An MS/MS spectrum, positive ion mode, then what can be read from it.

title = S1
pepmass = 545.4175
81.0694; 4% "C6H9+"
95.0852; 5% "C7H11+"
109.1008; 5% "C8H13+"
291.1932; 23% "C16H28NaO3+"
545.4169; 100% "C32H58NaO5+ (precursor)"
-> Likely formula C32H58O5 ([M+Na]+, ion C32H58NaO5+). Retention 20.8 min.
Ranked candidates for C32H58O5 [M+Na]+: 0.11 10-[(Z)-docos-13-enoyl]oxy-10-oxodecanoic acid, CCCCCCCCC=CCCCCCCCCCCCC(=O)OC(=O)CCCCCCCCC(=O)O; 0.89 not listed

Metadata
Organism or sample type: Pseudoalteromonas
MS platform: impact II
Preparation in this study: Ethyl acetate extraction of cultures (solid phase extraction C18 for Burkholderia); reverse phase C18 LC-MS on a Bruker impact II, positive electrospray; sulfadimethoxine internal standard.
Run details: extract: fresh (wet) material; material: bacterial culture from coral isolate
Accession: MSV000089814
